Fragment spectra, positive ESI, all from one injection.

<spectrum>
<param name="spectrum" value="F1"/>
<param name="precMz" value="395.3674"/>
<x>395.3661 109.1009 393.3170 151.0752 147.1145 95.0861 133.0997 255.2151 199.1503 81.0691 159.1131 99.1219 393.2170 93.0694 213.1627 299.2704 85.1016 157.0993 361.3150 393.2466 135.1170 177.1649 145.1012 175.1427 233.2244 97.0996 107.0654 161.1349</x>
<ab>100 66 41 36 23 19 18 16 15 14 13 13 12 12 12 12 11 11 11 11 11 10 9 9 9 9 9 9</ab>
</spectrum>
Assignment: Tentative composition C29H47+. RT 504 s.

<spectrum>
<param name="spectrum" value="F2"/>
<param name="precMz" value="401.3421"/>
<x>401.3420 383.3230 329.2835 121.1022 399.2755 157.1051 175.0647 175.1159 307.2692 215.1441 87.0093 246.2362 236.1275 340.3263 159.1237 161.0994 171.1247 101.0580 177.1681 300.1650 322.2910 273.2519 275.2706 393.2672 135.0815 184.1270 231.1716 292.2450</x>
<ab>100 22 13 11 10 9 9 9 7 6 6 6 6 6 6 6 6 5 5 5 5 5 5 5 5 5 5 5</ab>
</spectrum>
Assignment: Composition C27H45O2+; not identified further. This scan alone may not settle the call. RT 505 s.

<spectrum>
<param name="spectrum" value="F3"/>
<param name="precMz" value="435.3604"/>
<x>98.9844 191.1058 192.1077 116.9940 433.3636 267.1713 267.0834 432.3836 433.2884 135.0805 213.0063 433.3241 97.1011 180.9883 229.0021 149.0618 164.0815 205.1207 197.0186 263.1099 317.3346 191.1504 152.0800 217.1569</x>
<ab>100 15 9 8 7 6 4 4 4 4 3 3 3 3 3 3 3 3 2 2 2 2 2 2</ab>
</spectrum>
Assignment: Tentative composition C24H52O4P+. Likely class: Organic phosphoric acids and derivatives. RT 505 s.
Chance of each structure for C24H51O4P [M+H]+: Tris(2-ethylhexyl)phosphate, CCCCC(CC)COP(=O)(OCC(CC)CCCC)OCC(CC)CCCC 0.25 | didodecyl hydrogen phosphate, CCCCCCCCCCCCOP(=O)(O)OCCCCCCCCCCCC 0.04 | not listed 0.71
Annotated peaks: 98.9844 H4O4P+ | 267.1713 C12H28O4P+

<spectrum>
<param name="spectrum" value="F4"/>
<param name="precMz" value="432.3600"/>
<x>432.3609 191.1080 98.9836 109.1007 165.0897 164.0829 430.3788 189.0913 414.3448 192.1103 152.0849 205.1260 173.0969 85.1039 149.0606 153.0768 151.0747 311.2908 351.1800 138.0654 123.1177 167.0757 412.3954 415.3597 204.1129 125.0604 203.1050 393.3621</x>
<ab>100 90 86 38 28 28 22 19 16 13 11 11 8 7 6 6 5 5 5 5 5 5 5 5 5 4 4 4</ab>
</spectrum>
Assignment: Small ions: 153.0768 C6H9N4O+, 138.0654 C6H8N3O+, 109.1007 C8H13+. RT 505 s.

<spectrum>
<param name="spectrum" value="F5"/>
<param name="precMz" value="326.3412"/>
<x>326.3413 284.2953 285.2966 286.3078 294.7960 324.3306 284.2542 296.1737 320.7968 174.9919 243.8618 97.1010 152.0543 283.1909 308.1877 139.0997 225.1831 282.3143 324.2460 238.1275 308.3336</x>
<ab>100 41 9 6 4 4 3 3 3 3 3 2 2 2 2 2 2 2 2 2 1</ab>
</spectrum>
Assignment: Tentative composition C21H44NO+. RT 506 s.

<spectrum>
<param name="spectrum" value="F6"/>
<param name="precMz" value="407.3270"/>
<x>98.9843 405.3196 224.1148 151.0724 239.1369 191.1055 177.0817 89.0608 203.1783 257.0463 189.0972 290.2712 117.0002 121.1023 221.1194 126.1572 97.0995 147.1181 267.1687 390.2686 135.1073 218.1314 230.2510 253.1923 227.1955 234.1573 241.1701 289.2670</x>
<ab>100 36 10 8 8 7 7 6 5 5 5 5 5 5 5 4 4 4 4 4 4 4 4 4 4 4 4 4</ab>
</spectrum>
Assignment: Tentative composition C22H48O4P+. This scan alone may not settle the call. RT 507 s.
Annotated peaks: 98.9843 H4O4P+ | 203.1783 C15H23+

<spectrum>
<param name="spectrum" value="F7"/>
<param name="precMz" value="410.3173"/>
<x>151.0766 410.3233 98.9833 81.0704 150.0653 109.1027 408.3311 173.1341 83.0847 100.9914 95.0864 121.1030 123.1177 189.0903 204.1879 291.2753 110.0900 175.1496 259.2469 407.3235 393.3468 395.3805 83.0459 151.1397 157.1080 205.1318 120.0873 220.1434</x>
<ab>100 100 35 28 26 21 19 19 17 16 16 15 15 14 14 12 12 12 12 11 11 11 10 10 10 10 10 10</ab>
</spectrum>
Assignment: Small ions: 157.1080 C6H13N4O+, 150.0653 C7H8N3O+. RT 507 s.

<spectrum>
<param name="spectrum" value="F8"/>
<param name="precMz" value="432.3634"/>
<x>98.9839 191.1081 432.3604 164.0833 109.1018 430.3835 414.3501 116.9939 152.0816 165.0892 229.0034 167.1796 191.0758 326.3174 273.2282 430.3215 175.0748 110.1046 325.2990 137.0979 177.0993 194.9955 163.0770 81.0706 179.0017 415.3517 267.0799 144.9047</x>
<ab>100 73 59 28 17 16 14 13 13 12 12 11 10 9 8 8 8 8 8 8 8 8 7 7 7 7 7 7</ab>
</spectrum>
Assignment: Small ions: 152.0816 C7H10N3O+. RT 507 s.

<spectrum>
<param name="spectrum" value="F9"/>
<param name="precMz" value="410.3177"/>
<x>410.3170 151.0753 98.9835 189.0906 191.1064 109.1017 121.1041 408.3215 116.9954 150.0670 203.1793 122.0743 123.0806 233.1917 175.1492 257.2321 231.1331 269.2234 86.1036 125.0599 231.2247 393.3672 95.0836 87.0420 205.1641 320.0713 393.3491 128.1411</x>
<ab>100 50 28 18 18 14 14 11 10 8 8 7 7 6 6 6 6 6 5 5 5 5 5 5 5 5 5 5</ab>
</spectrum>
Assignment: Small ions: 151.0753 C9H11O2+, 125.0599 C7H9O2+, 123.0806 C8H11O+. RT 509 s.

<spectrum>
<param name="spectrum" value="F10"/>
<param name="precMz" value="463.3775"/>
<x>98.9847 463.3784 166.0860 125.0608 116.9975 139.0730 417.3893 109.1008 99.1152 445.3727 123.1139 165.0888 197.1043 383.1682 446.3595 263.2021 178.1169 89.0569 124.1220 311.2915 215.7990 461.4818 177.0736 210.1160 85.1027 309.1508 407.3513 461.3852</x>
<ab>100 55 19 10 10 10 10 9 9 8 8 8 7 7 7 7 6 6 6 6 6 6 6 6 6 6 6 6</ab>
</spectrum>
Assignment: Composition C29H51O4+; not identified further. This scan alone may not settle the call. Some main peaks are unassigned, so the spectrum may be mixed. RT 509 s.

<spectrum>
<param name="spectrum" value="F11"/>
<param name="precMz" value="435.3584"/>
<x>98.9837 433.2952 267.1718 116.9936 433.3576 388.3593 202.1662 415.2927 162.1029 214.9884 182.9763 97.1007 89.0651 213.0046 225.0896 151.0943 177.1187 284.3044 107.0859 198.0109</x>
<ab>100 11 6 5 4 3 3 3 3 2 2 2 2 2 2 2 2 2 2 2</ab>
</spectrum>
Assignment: Tentatively Tris(2-ethylhexyl)phosphate, CCCCC(CC)COP(=O)(OCC(CC)CCCC)OCC(CC)CCCC or a related isomer (C24H51O4P, [M+H]+). Likely class: Organic phosphoric acids and derivatives. This scan alone may not settle the call. RT 509 s.
Chance of each structure for C24H51O4P [M+H]+: Tris(2-ethylhexyl)phosphate, CCCCC(CC)COP(=O)(OCC(CC)CCCC)OCC(CC)CCCC 0.35 | trioctyl phosphate, CCCCCCCCOP(=O)(OCCCCCCCC)OCCCCCCCC 0.03 | didodecyl hydrogen phosphate, CCCCCCCCCCCCOP(=O)(O)OCCCCCCCCCCCC 0.03 | not listed 0.59
Annotated peaks: 98.9837 H4O4P+ | 267.1718 C12H28O4P+

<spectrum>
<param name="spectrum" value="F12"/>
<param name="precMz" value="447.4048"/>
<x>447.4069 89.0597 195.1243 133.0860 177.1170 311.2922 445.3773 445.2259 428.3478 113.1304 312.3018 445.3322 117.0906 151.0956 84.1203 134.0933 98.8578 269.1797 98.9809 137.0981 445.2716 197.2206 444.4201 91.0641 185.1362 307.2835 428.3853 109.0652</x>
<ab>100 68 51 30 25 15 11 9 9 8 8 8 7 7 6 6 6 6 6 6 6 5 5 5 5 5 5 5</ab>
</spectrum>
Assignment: Small ions: 133.0860 C6H13O3+, 117.0906 C6H13O2+, 89.0597 C4H9O2+. Possible markers: 133.0860 (polyethylene glycol unit), 89.0597 (polyethylene glycol unit). RT 512 s.

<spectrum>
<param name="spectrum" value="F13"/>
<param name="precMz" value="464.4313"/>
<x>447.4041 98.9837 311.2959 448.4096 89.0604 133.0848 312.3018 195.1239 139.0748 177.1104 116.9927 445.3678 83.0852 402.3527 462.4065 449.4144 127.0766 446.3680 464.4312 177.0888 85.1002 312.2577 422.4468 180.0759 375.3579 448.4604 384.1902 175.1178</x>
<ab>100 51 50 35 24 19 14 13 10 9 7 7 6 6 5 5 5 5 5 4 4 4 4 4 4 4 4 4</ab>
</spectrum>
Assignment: Tentatively 2-[2-[2-(2-octadecoxyethoxy)ethoxy]ethoxy]ethanol, CCCCCCCCCCCCCCCCCCOCCOCCOCCOCCO or a related isomer (C26H54O5, [M+NH4]+). RT 512 s.

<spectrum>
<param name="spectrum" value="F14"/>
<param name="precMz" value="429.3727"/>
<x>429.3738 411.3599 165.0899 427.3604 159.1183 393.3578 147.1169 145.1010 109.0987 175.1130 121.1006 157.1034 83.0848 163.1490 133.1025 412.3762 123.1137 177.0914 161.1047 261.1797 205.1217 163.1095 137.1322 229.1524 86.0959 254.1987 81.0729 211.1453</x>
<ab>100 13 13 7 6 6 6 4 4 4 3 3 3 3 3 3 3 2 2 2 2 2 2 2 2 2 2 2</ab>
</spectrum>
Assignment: Small ions: 147.1169 C11H15+, 145.1010 C11H13+, 137.1322 C10H17+, 121.1006 C9H13+, 86.0959 C5H12N+. RT 512 s.

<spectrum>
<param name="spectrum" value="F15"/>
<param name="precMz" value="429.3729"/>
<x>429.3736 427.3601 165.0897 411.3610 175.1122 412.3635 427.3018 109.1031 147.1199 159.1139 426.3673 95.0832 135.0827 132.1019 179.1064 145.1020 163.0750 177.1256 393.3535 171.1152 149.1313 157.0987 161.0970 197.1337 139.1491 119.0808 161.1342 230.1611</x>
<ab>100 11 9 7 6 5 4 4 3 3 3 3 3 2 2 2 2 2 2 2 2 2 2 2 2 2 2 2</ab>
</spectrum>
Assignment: Tentative composition C29H49O2+. RT 512 s.

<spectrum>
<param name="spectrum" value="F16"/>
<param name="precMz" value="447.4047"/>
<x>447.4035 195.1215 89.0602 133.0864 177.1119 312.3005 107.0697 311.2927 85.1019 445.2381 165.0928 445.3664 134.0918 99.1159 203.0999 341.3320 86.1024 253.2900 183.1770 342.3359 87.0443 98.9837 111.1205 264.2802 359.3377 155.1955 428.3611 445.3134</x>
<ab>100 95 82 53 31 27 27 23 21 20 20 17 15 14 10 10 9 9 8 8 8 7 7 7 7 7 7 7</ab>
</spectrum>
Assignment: C26H55O5+; most likely C26H54O5 as [M+H]+. No structure assigned. This scan alone may not settle the call. RT 513 s.
Chance of each structure for C26H54O5 [M+H]+: 2-[2-[2-(2-octadecoxyethoxy)ethoxy]ethoxy]ethanol, CCCCCCCCCCCCCCCCCCOCCOCCOCCOCCO 0.27 | 1-[2-[2-[2-(2-octoxyethoxy)ethoxy]ethoxy]ethoxy]decane, CCCCCCCCCCOCCOCCOCCOCCOCCCCCCCC 0.05 | 1-[2-[2-[2-(2-hexoxyethoxy)ethoxy]ethoxy]ethoxy]dodecane, CCCCCCCCCCCCOCCOCCOCCOCCOCCCCCC 0.04 | 1-[2-[2-[2-(2-pentoxyethoxy)ethoxy]ethoxy]ethoxy]tridecane, CCCCCCCCCCCCCOCCOCCOCCOCCOCCCCC 0.04 | not listed 0.60
Annotated peaks: 85.1019 C6H13+ | 87.0443 C4H7O2+ | 99.1159 C7H15+ | 107.0697 C4H11O3+ | 195.1215 C8H19O5+ | 447.4035 precursor

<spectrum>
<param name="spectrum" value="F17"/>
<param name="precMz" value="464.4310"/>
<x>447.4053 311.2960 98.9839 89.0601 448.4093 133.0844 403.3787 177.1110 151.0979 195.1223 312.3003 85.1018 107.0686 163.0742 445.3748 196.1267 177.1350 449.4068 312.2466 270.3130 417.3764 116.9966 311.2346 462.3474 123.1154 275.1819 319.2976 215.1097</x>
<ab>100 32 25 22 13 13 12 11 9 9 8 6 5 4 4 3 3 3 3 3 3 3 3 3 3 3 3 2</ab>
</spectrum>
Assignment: Tentative composition C26H58NO5+. RT 513 s.

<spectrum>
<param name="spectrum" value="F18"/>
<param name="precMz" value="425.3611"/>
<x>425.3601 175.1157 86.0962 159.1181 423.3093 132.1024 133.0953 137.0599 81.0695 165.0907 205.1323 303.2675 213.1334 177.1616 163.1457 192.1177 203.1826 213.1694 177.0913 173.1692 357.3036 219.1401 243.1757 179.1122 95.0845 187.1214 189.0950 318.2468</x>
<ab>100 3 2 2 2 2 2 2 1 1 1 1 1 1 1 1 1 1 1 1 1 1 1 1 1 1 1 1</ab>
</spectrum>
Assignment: Small ions: 165.0907 C10H13O2+, 137.0599 C8H9O2+, 86.0962 C5H12N+, 81.0695 C6H9+. Possible markers: 86.0962 (leucine or isoleucine immonium). RT 513 s.

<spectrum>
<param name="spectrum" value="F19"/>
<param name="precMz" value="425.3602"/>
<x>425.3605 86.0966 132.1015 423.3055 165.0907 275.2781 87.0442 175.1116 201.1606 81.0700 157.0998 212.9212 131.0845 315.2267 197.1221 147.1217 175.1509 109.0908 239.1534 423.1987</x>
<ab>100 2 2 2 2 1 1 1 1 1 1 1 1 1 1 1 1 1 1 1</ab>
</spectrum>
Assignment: Small ions: 165.0907 C10H13O2+, 132.1015 C6H14NO2+, 87.0442 C4H7O2+, 86.0966 C5H12N+, 81.0700 C6H9+. Possible markers: 86.0966 (leucine or isoleucine immonium). RT 513 s.

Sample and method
Source: Homo sapiens
Instrument: maXis
Study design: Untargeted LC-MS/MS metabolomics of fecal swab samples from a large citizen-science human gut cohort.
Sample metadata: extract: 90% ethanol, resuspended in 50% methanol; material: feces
Study: AmericanGut3K dataset
MassIVE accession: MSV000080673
